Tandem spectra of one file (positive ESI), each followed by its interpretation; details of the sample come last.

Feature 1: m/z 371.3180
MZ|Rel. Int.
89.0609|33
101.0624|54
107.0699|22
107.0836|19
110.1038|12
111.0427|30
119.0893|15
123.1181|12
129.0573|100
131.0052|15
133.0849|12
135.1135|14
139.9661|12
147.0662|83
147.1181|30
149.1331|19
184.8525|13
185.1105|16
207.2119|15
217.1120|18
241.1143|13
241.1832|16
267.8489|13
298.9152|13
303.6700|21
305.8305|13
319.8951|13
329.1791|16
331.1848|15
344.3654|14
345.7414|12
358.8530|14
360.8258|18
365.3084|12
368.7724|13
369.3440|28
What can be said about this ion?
The ion is C22H43O4+. A better scan would help confirm this. Much of the strong signal is not assigned to this ion. Elutes at 1.5 min.

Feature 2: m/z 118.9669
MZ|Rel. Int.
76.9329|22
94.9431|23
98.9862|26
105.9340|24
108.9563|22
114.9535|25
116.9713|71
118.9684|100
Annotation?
Reads as inorganic or metal-containing ion. A better scan would help confirm this. Confidence 0.78. Elutes at 1.4 min.

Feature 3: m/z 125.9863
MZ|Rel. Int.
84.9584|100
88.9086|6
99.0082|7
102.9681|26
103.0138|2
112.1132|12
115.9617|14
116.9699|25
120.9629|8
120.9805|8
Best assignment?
Reads as inorganic or metal-containing ion. Confidence 0.80. Elutes at 1.4 min.

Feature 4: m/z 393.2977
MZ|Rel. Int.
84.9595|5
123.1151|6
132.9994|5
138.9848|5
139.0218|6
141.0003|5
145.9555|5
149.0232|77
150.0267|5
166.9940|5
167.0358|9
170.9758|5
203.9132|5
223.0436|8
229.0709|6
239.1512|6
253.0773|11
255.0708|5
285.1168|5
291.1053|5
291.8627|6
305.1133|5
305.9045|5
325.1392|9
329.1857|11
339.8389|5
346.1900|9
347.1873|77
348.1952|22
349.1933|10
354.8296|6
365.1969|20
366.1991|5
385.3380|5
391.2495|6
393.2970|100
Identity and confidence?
Tentative composition C22H42NaO4+. Another ion of the same compound would help confirm this. Elutes at 1.5 min.

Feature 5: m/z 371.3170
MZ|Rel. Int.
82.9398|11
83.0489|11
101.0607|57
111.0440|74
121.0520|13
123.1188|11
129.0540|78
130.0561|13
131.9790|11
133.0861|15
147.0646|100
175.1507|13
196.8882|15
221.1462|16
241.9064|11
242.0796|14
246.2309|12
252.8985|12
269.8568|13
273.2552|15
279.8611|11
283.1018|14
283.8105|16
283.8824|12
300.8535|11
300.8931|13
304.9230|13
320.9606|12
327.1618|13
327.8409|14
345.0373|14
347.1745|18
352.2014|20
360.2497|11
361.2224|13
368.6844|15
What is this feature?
Tentative composition C22H43O4+. Much of the strong signal is not assigned to this ion. Elutes at 1.3 min.

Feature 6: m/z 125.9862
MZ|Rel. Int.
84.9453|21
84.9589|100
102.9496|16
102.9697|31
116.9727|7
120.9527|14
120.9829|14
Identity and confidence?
Reads as inorganic or metal-containing ion. Confidence 0.80. Elutes at 1.5 min.

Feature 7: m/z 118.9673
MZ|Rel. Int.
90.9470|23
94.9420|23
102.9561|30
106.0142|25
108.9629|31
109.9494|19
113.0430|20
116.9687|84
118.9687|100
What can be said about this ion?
Reads as inorganic or metal-containing ion. A better scan would help confirm this. Confidence 0.76. Elutes at 1.4 min.

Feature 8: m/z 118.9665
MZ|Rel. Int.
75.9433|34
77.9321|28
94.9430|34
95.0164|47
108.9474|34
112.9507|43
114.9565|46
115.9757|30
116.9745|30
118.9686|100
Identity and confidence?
Reads as inorganic or metal-containing ion. A better scan would help confirm this. Confidence 0.61. Elutes at 1.5 min.

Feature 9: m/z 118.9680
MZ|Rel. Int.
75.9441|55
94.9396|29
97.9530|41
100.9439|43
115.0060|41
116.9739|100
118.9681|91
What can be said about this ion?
Reads as inorganic or metal-containing ion. A better scan would help confirm this. Confidence 0.77. Elutes at 1.3 min.

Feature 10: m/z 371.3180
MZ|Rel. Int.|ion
87.0387|5|
101.0595|19|C5H9O2+
109.1069|5|
111.0451|11|
114.1364|5|
129.0538|100|C6H9O3+
133.9551|6|
147.0653|53|C6H11O4+
151.1436|6|
189.0377|6|
191.1882|5|
215.1809|9|
232.0441|7|
241.1834|8|
244.0420|6|
246.8918|5|
254.1484|6|
254.8893|6|
262.2584|6|
269.0375|6|
275.8765|5|
285.1097|6|
303.8686|6|
318.9109|6|
326.8513|6|
326.8849|5|
328.9201|6|
332.2121|7|
334.0571|5|
334.8530|8|
341.1659|6|
342.8796|6|
346.9105|6|
347.1872|5|
348.1938|10|
353.1762|6|
Best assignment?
Tentative composition C22H43O4+. Confidence 0.60. Elutes at 1.5 min.

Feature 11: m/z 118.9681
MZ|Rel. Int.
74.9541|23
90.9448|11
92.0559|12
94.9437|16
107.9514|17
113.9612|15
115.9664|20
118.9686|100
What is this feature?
Reads as inorganic or metal-containing ion. A better scan would help confirm this. Confidence 0.73. Elutes at 1.5 min.

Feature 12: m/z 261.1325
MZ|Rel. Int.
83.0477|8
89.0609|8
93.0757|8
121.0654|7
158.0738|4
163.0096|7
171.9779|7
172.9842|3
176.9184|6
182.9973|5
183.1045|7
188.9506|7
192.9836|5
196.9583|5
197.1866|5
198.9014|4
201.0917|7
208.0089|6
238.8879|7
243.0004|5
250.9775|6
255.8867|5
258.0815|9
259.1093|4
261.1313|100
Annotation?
Tentative composition C10H22NaO6+. Another ion of the same compound would help confirm this. Elutes at 1.3 min.

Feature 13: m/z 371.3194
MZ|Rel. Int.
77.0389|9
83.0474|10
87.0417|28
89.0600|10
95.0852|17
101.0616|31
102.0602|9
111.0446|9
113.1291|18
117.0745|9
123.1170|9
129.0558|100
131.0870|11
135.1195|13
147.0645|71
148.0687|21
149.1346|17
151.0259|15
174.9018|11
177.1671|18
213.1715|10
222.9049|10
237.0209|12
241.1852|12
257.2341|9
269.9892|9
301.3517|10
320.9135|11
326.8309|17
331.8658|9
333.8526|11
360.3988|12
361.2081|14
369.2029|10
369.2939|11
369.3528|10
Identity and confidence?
No confident formula. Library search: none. Elutes at 1.4 min.

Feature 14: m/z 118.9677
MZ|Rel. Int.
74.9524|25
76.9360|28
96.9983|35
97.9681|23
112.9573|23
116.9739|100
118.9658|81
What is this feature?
Reads as inorganic or metal-containing ion. Confidence 0.80. Elutes at 1.5 min.

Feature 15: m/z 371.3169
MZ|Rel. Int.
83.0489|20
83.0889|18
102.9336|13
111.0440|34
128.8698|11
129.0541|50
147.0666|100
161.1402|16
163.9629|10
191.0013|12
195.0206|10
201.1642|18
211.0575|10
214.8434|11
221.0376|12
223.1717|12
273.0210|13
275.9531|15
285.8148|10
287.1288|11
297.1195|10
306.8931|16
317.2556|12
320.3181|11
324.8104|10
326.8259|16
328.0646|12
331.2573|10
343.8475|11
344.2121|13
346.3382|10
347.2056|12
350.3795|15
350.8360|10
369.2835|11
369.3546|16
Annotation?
Tentative composition C22H43O4+. Much of the strong signal is not assigned to this ion. Elutes at 1.4 min.

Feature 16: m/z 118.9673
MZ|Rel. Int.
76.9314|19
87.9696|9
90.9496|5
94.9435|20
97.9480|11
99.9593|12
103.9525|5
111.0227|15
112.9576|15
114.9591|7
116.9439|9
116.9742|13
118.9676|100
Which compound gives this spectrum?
Reads as inorganic or metal-containing ion. A better scan would help confirm this. Confidence 0.75. Elutes at 1.6 min.

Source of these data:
Acquired on: maXis
This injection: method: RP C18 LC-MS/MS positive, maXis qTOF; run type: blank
Data set: AMG 500 antibiotics 09222016
Keywords: Fecal, American Gut, antibiotic
